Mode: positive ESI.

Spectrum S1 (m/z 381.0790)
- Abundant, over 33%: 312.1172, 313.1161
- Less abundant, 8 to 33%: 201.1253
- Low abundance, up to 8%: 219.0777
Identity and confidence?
Reads as inorganic or metal-containing ion. A better scan would help confirm this. RT = 6.7 min CE 35.

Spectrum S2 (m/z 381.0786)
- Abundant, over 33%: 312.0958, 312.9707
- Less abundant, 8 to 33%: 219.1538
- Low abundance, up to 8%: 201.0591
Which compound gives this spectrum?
Reads as inorganic or metal-containing ion. A better scan would help confirm this. RT = 6.7 min CE 35.

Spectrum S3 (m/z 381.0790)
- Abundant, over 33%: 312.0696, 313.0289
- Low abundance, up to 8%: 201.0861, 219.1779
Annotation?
Reads as inorganic or metal-containing ion. A better scan would help confirm this. RT = 6.8 min CE 35.

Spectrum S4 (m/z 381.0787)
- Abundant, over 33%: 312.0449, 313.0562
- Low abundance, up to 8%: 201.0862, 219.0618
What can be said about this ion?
Reads as inorganic or metal-containing ion. A better scan would help confirm this. RT = 6.8 min CE 35.

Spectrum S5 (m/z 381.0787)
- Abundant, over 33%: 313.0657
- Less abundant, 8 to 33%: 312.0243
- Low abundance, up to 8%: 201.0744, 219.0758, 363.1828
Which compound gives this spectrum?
Reads as inorganic or metal-containing ion. A better scan would help confirm this. RT = 6.8 min CE 35.

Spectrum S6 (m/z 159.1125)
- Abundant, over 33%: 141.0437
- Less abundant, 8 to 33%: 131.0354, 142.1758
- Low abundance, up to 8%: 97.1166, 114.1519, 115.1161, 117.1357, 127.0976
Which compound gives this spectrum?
Ion formula C7H15N2O2+; adduct and structure open. A better scan would help confirm this. Some main peaks are unassigned, so the spectrum may be mixed. RT = 7.1 min CE 35.

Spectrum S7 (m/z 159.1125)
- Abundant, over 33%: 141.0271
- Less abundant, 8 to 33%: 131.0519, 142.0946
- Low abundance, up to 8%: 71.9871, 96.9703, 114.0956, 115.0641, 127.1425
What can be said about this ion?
Ion formula C7H15N2O2+; adduct and structure open. A better scan would help confirm this. Some main peaks are unassigned, so the spectrum may be mixed. RT = 7.1 min CE 35.

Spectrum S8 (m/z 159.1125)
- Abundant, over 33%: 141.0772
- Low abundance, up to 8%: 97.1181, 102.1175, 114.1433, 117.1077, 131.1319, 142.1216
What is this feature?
Ion C7H15N2O2+, likely [M+H]+ of C7H14N2O2; structure open. A better scan would help confirm this. RT = 7.1 min CE 35.

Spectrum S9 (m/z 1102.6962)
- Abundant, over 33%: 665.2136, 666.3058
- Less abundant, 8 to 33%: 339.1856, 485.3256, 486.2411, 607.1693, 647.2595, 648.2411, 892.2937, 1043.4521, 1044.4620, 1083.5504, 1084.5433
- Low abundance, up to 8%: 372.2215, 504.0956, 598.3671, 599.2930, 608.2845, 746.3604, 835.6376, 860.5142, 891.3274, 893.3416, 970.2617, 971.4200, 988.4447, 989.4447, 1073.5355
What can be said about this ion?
Tentatively Aureobasidin A, CCC(C)C1NC(=O)C2CCCN2C(=O)C(Cc2ccccc2)N(C)C(=O)C(Cc2ccccc2)NC(=O)C(C(C)C)N(C)C(=O)C(C(C)CC)OC(=O)C(C(C)(C)O)N(C)C(=O)C(CC(C)C)NC(=O)C(C(C)C)N(C)C1=O or a related isomer (C60H92N8O11, [M+H]+). The selected precursor is its M+1 isotope peak. RT = 7.1 min CE 35.

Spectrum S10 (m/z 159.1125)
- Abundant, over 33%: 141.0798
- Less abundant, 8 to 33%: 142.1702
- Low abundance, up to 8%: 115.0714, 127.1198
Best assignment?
Ion C7H15N2O2+, likely [M+H]+ of C7H14N2O2; structure open. A better scan would help confirm this. RT = 7.2 min CE 35.

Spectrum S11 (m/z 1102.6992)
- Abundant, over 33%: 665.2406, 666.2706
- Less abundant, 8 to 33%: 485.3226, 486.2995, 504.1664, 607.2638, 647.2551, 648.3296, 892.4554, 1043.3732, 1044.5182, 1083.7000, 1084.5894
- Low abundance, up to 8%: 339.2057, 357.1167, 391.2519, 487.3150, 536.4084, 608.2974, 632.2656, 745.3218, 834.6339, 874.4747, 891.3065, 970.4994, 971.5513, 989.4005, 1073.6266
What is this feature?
Tentatively Aureobasidin A, CCC(C)C1NC(=O)C2CCCN2C(=O)C(Cc2ccccc2)N(C)C(=O)C(Cc2ccccc2)NC(=O)C(C(C)C)N(C)C(=O)C(C(C)CC)OC(=O)C(C(C)(C)O)N(C)C(=O)C(CC(C)C)NC(=O)C(C(C)C)N(C)C1=O or a related isomer (C60H92N8O11, [M+H]+). The selected precursor is its M+1 isotope peak. RT = 7.2 min CE 35.

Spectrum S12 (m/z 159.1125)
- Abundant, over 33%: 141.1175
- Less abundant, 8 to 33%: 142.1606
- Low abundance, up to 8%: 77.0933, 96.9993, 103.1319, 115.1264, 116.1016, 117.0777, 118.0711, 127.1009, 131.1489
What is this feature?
Ion formula C7H15N2O2+; adduct and structure open. A better scan would help confirm this. Some main peaks are unassigned, so the spectrum may be mixed. RT = 7.2 min CE 35.

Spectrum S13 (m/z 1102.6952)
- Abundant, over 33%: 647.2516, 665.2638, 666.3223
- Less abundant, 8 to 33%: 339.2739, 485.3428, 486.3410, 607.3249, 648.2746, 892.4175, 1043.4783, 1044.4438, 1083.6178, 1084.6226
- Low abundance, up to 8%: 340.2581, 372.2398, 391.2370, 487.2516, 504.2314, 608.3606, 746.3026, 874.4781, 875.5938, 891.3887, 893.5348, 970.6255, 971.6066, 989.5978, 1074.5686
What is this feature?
Tentatively Aureobasidin A, CCC(C)C1NC(=O)C2CCCN2C(=O)C(Cc2ccccc2)N(C)C(=O)C(Cc2ccccc2)NC(=O)C(C(C)C)N(C)C(=O)C(C(C)CC)OC(=O)C(C(C)(C)O)N(C)C(=O)C(CC(C)C)NC(=O)C(C(C)C)N(C)C1=O or a related isomer (C60H92N8O11, [M+H]+). The selected precursor is its M+1 isotope peak. RT = 7.2 min CE 35.

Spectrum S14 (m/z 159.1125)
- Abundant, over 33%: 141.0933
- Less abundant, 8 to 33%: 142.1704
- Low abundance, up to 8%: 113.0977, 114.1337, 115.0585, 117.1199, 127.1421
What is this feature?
Ion formula C7H15N2O2+; adduct and structure open. A better scan would help confirm this. Some main peaks are unassigned, so the spectrum may be mixed. RT = 7.2 min CE 35.

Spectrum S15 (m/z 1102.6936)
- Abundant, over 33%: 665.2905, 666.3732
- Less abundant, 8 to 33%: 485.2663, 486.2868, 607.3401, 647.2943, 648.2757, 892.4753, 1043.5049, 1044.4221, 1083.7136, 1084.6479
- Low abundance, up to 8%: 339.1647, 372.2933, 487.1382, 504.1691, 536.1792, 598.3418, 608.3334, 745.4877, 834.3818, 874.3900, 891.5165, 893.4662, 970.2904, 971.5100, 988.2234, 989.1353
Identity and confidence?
Tentatively Aureobasidin A, CCC(C)C1NC(=O)C2CCCN2C(=O)C(Cc2ccccc2)N(C)C(=O)C(Cc2ccccc2)NC(=O)C(C(C)C)N(C)C(=O)C(C(C)CC)OC(=O)C(C(C)(C)O)N(C)C(=O)C(CC(C)C)NC(=O)C(C(C)C)N(C)C1=O or a related isomer (C60H92N8O11, [M+H]+). The selected precursor is its M+1 isotope peak. RT = 7.2 min CE 35.

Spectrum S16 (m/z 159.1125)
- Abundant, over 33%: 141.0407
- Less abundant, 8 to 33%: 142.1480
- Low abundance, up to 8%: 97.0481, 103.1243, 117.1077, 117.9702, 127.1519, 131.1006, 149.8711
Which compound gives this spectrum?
Ion formula C7H15N2O2+; adduct and structure open. A better scan would help confirm this. Some main peaks are unassigned, so the spectrum may be mixed. RT = 7.3 min CE 35.

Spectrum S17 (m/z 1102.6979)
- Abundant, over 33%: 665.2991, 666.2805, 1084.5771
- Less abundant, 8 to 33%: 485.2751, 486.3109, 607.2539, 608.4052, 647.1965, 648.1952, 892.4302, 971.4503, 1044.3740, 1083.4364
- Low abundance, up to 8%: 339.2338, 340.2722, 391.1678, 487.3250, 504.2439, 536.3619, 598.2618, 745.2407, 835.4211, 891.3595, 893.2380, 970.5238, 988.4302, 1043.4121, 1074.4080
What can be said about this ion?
Tentatively Aureobasidin A, CCC(C)C1NC(=O)C2CCCN2C(=O)C(Cc2ccccc2)N(C)C(=O)C(Cc2ccccc2)NC(=O)C(C(C)C)N(C)C(=O)C(C(C)CC)OC(=O)C(C(C)(C)O)N(C)C(=O)C(CC(C)C)NC(=O)C(C(C)C)N(C)C1=O or a related isomer (C60H92N8O11, [M+H]+). The selected precursor is its M+1 isotope peak. RT = 7.3 min CE 35.

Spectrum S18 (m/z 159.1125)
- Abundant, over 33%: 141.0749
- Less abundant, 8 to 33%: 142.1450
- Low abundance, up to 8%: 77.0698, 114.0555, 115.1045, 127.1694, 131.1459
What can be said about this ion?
Ion formula C7H15N2O2+; adduct and structure open. A better scan would help confirm this. Some main peaks are unassigned, so the spectrum may be mixed. RT = 7.3 min CE 35.

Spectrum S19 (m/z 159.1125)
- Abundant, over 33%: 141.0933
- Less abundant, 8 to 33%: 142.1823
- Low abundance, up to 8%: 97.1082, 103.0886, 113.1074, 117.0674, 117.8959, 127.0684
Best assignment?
Ion formula C7H15N2O2+; adduct and structure open. A better scan would help confirm this. Some main peaks are unassigned, so the spectrum may be mixed. RT = 7.4 min CE 35.

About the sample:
Organism listed for the study: Brassica oleracea var. capitata
MS platform: LTQ-FT (Thermo Fisher Scientific)
This injection: tissue: leaf; organism: Brassica oleracea var. capitata; cultivar: Satsukiou
Title: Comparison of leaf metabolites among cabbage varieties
